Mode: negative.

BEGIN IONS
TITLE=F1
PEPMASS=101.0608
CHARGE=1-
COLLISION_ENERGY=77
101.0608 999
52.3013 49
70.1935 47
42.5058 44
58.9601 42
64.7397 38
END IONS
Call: The ion is C5H9O2-. A better scan would help confirm this. Elutes at 19.6 min.

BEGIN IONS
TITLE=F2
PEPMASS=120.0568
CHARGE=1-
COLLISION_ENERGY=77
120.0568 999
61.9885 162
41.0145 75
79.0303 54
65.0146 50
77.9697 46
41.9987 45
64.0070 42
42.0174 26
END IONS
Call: The ion is C6H6N3-. Elutes at 19.6 min.

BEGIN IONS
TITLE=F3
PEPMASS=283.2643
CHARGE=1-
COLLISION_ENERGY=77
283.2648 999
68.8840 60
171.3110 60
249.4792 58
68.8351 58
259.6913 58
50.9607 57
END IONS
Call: The ion is C18H35O2-. A better scan would help confirm this. Elutes at 19.6 min.

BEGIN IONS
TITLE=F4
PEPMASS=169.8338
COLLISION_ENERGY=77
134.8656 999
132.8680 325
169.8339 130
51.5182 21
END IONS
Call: Likely inorganic or metal-containing ion. A better scan would help confirm this. Confidence 0.78. Elutes at 19.6 min.

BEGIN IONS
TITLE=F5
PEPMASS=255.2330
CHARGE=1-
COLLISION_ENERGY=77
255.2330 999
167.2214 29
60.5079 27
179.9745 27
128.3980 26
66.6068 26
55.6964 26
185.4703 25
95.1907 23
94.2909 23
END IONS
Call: The ion is C16H31O2-. A better scan would help confirm this. Elutes at 19.6 min.

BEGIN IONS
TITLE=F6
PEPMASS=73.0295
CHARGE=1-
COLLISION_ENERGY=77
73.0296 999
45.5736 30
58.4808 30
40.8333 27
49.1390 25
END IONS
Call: Tentative composition C3H5O2-. A better scan would help confirm this. Elutes at 19.7 min.

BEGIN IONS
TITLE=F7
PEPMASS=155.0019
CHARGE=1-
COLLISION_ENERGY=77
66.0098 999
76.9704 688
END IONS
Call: Tentative composition C3H7O5S-. A better scan would help confirm this. Elutes at 19.7 min.

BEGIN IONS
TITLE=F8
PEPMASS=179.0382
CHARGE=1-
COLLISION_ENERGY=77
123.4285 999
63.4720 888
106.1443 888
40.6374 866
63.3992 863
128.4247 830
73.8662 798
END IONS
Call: The ion is C6H11O4S-. A better scan would help confirm this. Some main peaks are unassigned, so the spectrum may be mixed. Elutes at 19.7 min.

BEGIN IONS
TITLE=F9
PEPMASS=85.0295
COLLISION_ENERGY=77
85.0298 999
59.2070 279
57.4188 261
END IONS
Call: Tentative composition C4H5O2-. A better scan would help confirm this. Elutes at 19.7 min.

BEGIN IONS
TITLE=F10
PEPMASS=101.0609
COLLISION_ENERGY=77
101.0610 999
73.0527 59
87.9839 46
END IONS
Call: Tentative composition C5H9O2-. A better scan would help confirm this. Elutes at 19.7 min.

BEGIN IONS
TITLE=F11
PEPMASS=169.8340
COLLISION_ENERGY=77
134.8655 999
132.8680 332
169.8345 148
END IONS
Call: Likely inorganic or metal-containing ion. A better scan would help confirm this. Confidence 0.78. Elutes at 19.7 min.

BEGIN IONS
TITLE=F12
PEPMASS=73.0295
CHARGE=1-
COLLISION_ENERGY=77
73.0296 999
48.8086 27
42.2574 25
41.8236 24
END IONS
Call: The ion is C3H5O2-. A better scan would help confirm this. Elutes at 19.7 min.

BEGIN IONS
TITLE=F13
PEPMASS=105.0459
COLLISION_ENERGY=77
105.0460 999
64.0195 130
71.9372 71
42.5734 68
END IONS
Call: The ion is C6H5N2-. A better scan would help confirm this. Elutes at 19.7 min.

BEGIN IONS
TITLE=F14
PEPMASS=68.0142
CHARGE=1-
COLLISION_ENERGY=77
68.0143 999 precursor
50.0037 421 C3N- (H2O lost)
44.8667 29
END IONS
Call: Likely formula C3H3NO ([M-H]-, ion C3H2NO-). A better scan would help confirm this. Confidence 0.90. Elutes at 19.7 min.
Ranked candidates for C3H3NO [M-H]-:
- 2-aminocycloprop-2-en-1-one, Nc1cc1=O 0.04
- Propiolamide, C#CC(N)=O 0.04
- Acetyl cyanide, CC(=O)C#N 0.03
- not listed 0.89

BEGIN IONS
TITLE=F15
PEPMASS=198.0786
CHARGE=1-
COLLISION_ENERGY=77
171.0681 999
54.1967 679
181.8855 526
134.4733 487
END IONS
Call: The ion is C10H8N5-. A better scan would help confirm this. Some main peaks are unassigned, so the spectrum may be mixed. Elutes at 19.7 min.

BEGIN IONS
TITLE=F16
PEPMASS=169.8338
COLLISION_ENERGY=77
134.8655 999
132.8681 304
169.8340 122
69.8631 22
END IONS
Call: Likely inorganic or metal-containing ion. A better scan would help confirm this. Confidence 0.78. Elutes at 19.8 min.

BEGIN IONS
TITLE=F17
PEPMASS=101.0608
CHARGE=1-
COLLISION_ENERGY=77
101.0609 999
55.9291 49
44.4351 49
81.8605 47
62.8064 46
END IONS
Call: Tentative composition C5H9O2-. A better scan would help confirm this. Elutes at 19.8 min.

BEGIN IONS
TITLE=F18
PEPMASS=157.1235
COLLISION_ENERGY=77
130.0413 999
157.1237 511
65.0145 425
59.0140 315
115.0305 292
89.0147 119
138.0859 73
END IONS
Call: Likely formula C9H18O2 ([M-H]-, ion C9H17O2-). Some main peaks are unassigned, so the spectrum may be mixed. The spectrum may be mixed. Elutes at 19.8 min.

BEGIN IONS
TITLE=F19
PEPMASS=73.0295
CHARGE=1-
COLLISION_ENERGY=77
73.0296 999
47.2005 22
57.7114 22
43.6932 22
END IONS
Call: The ion is C3H5O2-. A better scan would help confirm this. Elutes at 19.8 min.

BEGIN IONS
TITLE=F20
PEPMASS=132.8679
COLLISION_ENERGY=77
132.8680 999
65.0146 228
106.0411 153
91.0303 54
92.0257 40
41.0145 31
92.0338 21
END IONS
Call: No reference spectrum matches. Formula: undetermined. Elutes at 19.8 min.

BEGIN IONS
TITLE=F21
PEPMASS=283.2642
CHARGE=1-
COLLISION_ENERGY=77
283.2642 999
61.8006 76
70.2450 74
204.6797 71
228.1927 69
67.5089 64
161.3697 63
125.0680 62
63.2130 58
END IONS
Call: The ion is C18H35O2-. A better scan would help confirm this. Elutes at 19.8 min.

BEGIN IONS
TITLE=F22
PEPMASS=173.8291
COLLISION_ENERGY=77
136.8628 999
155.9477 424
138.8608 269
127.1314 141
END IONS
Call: Likely inorganic or metal-containing ion. Confidence 0.80. The spectrum may be mixed. Elutes at 19.8 min.

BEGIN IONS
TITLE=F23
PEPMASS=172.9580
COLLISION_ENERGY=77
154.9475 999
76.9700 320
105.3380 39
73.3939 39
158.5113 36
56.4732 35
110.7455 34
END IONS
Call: Likely inorganic or metal-containing ion. A better scan would help confirm this. Confidence 0.78. Elutes at 19.8 min.

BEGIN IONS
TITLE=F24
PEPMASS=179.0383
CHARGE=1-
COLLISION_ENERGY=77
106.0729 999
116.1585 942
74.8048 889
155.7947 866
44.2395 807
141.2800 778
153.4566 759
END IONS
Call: The ion is C6H11O4S-. A better scan would help confirm this. Some main peaks are unassigned, so the spectrum may be mixed. Elutes at 19.8 min.

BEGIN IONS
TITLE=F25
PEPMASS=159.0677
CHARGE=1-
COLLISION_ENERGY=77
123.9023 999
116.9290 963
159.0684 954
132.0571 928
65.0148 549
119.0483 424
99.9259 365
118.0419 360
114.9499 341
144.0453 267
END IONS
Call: The ion is C8H7N4-. A better scan would help confirm this. The spectrum may be mixed. Elutes at 19.8 min.

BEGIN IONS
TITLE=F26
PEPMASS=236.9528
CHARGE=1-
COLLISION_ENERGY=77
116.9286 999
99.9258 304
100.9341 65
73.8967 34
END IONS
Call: Likely inorganic or metal-containing ion. A better scan would help confirm this. Confidence 0.78. Elutes at 19.8 min.

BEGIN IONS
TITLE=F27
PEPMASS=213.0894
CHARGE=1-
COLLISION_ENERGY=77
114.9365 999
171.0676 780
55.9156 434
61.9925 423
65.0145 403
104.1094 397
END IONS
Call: Tentative composition C10H9N6-. A better scan would help confirm this. Some main peaks are unassigned, so the spectrum may be mixed. The spectrum may be mixed. Elutes at 19.8 min.

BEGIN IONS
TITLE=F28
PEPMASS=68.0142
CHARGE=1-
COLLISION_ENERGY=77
68.0142 999 precursor
50.0037 575 C3N- (H2O lost)
51.0012 29
END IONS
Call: Likely formula C3H3NO ([M-H]-, ion C3H2NO-). A better scan would help confirm this. Confidence 0.85. Elutes at 19.8 min.

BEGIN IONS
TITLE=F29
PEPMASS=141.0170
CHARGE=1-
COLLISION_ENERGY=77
59.0139 999 C2H3O2- (C2H3NaO2 lost)
86.6085 30
129.9865 28
74.4857 27
41.4031 25
END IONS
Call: Tentative composition C4H6NaO4-. This ion alone may not settle the call. Confidence 0.74. Elutes at 19.8 min.

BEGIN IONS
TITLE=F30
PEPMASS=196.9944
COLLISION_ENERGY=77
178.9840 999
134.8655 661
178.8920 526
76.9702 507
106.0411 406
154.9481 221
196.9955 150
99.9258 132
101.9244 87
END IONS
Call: Likely inorganic or metal-containing ion. Confidence 0.80. The spectrum may be mixed. Elutes at 19.8 min.

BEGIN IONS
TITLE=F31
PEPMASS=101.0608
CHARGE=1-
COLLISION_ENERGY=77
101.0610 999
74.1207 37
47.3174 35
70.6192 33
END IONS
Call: The ion is C5H9O2-. A better scan would help confirm this. Elutes at 19.8 min.

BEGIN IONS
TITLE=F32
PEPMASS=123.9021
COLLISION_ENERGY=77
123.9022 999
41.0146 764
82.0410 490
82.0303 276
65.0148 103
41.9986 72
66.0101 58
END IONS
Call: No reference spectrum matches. Formula: undetermined. The spectrum may be mixed. Elutes at 19.8 min.

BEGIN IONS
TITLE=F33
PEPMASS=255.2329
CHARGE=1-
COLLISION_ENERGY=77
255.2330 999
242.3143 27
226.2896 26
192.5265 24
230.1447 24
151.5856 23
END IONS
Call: The ion is C16H31O2-. A better scan would help confirm this. Elutes at 19.8 min.

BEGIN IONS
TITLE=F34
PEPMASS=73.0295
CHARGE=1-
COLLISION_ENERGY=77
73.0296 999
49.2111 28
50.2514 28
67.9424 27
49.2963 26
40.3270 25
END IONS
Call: The ion is C3H5O2-. A better scan would help confirm this. Elutes at 19.8 min.

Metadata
Source: Escherichia coli
MS platform: Thermo Orbitrap Exploris 240
Treatment: untreated growth control
Strain: clinical isolate
Material: bacterial cell pellet
Time: 4 h
Dataset: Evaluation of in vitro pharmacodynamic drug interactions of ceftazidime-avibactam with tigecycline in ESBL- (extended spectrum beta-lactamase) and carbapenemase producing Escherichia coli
